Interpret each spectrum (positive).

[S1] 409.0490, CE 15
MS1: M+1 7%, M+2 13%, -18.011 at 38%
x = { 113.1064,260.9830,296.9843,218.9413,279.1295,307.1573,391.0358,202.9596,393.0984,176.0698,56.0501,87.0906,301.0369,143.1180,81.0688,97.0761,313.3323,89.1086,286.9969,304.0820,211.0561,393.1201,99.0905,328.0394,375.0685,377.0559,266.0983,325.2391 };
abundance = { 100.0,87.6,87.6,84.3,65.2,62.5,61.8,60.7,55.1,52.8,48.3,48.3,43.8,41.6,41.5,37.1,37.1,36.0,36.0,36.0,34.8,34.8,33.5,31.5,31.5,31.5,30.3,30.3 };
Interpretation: Candidate ion formulas, none certain: C8H19N4O11P2+ 0.15. Losses from the precursor: H2O to 391.0358. Retention time: 15.0 min.

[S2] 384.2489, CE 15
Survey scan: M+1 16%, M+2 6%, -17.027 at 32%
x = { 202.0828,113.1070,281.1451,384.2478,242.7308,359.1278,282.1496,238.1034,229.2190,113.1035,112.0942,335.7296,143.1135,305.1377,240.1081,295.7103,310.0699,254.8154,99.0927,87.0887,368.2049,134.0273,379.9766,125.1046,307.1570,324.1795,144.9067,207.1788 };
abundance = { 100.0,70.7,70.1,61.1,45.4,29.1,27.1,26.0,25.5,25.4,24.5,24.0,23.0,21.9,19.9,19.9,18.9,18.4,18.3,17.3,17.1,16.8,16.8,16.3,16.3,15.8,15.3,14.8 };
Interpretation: No annotation. Retention time: 15.0 min.

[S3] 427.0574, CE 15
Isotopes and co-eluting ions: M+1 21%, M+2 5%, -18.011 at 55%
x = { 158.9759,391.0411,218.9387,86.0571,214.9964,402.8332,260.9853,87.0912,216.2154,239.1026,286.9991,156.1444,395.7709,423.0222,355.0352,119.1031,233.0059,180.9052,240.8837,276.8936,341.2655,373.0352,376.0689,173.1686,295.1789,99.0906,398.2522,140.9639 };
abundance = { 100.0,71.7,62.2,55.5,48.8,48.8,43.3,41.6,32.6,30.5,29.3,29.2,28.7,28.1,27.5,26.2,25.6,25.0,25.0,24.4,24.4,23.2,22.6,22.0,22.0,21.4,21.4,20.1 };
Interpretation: No confident match or formula. Retention time: 15.1 min.

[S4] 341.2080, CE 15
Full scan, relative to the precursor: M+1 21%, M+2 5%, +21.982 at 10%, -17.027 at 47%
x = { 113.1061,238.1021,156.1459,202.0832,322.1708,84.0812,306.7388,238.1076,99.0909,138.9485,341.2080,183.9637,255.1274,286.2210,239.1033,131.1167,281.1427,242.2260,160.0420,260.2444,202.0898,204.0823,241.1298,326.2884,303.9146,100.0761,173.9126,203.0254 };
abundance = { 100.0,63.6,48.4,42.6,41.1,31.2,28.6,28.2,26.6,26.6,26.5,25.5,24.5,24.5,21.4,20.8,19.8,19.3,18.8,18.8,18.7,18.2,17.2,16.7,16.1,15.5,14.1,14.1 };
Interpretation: Unassigned. Retention time: 15.1 min.

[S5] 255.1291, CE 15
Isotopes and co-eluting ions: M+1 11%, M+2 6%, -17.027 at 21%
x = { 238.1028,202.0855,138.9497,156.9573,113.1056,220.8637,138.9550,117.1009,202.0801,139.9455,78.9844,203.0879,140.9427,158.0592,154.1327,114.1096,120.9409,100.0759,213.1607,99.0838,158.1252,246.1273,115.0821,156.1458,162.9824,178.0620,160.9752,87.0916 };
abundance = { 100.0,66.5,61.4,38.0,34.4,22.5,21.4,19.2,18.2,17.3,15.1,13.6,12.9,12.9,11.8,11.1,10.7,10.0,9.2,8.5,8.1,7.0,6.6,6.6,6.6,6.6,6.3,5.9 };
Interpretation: Losses from the precursor: NH3 to 238.1028. Retention time: 15.1 min.

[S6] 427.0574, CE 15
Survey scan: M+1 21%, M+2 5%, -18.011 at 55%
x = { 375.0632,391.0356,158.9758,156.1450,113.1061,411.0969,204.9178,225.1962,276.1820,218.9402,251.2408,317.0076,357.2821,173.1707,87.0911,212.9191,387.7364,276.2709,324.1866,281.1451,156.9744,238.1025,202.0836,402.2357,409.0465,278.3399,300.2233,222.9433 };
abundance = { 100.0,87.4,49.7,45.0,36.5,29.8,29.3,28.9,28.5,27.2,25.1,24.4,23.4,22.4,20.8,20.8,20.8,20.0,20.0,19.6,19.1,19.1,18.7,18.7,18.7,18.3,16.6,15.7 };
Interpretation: Losses from the precursor: H2O to 409.0465, 2 H2O to 391.0356. Retention time: 15.1 min.

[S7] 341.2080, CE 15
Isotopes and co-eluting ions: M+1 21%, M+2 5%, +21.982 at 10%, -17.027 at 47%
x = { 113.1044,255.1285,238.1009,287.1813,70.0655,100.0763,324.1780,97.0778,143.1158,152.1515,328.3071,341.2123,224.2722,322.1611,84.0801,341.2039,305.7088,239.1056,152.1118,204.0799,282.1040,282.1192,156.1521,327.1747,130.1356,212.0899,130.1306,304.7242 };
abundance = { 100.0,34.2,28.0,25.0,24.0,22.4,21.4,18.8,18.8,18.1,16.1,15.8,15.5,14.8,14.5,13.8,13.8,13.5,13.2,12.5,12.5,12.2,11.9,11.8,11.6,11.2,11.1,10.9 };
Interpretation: Losses from the precursor: NH3 to 324.1780. Retention time: 15.1 min.

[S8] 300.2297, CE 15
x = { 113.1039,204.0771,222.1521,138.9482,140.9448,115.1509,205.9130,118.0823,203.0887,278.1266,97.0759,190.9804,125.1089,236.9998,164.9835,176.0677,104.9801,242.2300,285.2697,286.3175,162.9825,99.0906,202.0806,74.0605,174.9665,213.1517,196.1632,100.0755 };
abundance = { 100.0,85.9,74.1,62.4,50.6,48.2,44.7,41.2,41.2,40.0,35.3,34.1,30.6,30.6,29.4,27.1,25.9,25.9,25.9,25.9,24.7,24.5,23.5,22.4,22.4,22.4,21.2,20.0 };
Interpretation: Not annotated. The spectrum may be mixed. Retention time: 15.1 min.

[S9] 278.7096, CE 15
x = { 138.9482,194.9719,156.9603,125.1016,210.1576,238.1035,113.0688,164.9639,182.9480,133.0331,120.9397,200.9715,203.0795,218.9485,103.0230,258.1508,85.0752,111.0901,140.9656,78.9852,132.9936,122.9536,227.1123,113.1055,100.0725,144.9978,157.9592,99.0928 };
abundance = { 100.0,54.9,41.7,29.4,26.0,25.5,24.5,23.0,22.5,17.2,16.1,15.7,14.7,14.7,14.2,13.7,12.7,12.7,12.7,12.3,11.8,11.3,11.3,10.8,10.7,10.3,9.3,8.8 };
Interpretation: Unknown. The spectrum may be mixed. Retention time: 15.1 min.

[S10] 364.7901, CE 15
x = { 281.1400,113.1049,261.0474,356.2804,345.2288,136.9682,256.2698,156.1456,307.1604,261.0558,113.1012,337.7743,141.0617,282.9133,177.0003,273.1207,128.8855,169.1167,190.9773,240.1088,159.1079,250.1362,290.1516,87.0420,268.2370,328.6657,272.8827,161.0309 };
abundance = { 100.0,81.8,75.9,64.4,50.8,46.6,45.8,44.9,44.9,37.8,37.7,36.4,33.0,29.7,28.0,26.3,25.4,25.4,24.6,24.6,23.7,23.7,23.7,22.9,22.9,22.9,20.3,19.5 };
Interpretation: Unassigned. The spectrum may be mixed. Retention time: 15.1 min.

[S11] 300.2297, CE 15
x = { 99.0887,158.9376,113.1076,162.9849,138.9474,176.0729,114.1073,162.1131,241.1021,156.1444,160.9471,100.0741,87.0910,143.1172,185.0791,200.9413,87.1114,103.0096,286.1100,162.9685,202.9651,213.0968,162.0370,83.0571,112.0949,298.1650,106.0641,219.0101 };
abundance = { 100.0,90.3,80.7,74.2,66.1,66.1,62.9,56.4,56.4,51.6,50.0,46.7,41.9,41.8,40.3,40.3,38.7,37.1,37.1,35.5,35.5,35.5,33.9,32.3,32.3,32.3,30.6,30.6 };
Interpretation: No annotation. The spectrum may be mixed. Retention time: 15.1 min.

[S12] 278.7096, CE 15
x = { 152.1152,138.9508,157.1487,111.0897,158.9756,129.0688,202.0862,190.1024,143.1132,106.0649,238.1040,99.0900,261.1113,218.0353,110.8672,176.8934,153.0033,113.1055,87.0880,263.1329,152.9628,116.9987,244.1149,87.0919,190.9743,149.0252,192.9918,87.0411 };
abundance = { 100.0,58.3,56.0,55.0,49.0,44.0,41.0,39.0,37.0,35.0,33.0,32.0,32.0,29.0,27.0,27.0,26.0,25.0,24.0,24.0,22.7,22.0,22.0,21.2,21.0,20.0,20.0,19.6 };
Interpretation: Not annotated. The spectrum may be mixed. Retention time: 15.1 min.

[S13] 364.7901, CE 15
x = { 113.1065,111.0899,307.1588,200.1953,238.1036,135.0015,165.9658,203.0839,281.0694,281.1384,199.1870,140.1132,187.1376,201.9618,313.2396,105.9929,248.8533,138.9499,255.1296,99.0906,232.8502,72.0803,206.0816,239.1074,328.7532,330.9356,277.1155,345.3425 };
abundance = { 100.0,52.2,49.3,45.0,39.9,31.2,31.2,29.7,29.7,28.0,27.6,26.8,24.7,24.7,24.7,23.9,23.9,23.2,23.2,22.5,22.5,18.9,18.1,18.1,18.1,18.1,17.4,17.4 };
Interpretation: Unassigned. The spectrum may be mixed. Retention time: 15.1 min.

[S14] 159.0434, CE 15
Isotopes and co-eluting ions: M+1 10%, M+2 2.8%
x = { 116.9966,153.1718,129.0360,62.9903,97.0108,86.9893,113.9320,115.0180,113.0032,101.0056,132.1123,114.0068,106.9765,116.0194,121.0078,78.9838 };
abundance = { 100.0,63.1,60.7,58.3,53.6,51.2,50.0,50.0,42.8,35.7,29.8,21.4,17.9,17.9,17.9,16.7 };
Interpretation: Losses from the precursor: C3H6 to 116.9966. Retention time: 15.1 min.

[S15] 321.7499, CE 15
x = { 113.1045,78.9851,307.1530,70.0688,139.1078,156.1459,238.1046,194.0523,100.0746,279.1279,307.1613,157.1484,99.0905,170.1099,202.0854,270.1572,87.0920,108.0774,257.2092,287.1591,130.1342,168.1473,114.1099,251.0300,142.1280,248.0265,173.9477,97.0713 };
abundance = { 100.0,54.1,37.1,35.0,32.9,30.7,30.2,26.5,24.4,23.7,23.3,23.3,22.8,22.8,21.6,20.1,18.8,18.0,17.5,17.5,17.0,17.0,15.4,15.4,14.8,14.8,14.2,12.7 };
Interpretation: Unassigned. The spectrum may be mixed. Retention time: 15.1 min.

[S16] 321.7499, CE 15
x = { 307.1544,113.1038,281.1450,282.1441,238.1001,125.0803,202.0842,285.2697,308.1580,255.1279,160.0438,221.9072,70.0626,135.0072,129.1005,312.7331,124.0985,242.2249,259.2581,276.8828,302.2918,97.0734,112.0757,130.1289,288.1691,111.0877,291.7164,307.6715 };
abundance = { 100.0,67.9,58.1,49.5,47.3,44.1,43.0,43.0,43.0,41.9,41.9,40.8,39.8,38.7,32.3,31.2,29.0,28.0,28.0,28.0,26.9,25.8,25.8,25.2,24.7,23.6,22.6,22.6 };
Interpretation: Unassigned. The spectrum may be mixed. Retention time: 15.2 min.

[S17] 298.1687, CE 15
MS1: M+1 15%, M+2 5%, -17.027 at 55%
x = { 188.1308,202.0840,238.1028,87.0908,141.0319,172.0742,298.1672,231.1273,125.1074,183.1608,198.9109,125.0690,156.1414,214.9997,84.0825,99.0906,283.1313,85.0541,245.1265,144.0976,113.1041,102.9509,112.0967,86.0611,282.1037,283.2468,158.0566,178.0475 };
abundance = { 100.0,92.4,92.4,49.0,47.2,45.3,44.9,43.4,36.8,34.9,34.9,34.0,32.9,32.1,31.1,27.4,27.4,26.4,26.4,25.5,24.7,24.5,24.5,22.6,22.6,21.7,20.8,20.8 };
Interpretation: No annotation. Retention time: 15.2 min.

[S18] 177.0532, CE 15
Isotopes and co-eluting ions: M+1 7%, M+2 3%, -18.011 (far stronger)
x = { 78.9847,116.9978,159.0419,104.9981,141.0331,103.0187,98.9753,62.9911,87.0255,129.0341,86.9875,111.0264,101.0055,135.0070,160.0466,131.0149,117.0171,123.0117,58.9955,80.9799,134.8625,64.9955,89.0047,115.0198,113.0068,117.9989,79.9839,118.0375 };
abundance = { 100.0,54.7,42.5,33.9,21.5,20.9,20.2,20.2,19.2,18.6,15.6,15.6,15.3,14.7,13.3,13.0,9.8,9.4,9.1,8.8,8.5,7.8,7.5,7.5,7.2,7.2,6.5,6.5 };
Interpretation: Losses from the precursor: H2O to 159.0419, 2 H2O to 141.0331, C3H6 to 135.0070. Retention time: 15.2 min.

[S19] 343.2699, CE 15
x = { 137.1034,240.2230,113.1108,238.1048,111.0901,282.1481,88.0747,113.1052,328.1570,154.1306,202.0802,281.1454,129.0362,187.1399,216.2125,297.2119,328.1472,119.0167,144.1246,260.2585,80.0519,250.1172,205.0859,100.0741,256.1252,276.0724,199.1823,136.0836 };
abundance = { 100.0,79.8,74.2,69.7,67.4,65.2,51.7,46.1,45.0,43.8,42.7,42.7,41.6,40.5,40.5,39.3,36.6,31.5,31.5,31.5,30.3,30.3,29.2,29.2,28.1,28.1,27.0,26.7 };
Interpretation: No confident match or formula. The spectrum may be mixed. Retention time: 15.2 min.

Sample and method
Instrument: Waters SYNAPT G2-S
